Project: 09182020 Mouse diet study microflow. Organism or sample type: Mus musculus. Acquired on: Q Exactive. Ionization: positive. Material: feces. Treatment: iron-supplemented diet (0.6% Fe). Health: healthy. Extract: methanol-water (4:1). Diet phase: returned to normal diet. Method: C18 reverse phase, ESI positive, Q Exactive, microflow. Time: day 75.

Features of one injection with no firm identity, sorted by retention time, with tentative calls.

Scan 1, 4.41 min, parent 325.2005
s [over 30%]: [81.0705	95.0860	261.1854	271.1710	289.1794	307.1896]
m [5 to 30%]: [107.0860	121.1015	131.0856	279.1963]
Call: Ion formula C18H29O5+; adduct and structure open. Confidence 1.00.
Assigned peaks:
  279.1963: C17H27O3+
  261.1854: C17H25O2+
  131.0856: C10H11+
  107.0860: C8H11+
  95.0860: C7H11+
  81.0705: C6H9+

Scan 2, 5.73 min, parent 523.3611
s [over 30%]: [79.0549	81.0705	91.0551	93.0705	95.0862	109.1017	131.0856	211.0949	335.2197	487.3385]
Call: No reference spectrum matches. No confident formula. Fragments with one fitting formula: 131.0856 C10H11+, 109.1017 C8H13+, 95.0862 C7H11+, 93.0705 C7H9+, 81.0705 C6H9+.

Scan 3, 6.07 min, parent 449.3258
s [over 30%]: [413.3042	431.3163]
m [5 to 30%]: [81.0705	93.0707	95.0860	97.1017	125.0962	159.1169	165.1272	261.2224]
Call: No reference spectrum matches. No confident formula. Losses from the precursor: H2O to 431.3163. Fragments with one fitting formula: 159.1169 C12H15+, 125.0962 C8H13O+, 97.1017 C7H13+, 95.0860 C7H11+, 81.0705 C6H9+.

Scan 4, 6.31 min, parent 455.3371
s [over 30%]: [95.0859	401.3056	419.3163	437.3264]
m [5 to 30%]: [81.0706	97.1018	107.0858	125.0963	133.1013	293.2105]
Call: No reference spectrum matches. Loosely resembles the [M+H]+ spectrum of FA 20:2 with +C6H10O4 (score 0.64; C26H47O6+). Formula candidates: C26H47O6+, score 0.89. The first would be C26H46O6 as [M+H]+. If C26H47O6+: main product ions: 437.3264 C26H45O5+, 419.3163 C26H43O4+, 401.3056 C26H41O3+, 125.0963 C8H13O+, 107.0858 C8H11+, 97.1018 C7H13+, 95.0859 C7H11+, 81.0706 C6H9+. Losses from the precursor: 2 H2O to 419.3163, 3 H2O to 401.3056.

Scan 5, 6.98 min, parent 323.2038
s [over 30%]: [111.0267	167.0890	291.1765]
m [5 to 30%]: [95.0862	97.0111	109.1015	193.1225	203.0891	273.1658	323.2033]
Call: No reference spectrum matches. No confident formula. Fragments with one fitting formula: 109.1015 C8H13+, 95.0862 C7H11+.

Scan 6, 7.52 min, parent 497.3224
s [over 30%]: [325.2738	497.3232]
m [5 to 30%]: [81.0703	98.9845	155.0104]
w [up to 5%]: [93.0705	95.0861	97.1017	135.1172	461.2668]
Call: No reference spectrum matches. Formula candidates: C24H50O8P+, score 0.18. Fragments with one fitting formula: 97.1017 C7H13+, 95.0861 C7H11+, 93.0705 C7H9+, 81.0703 C6H9+.
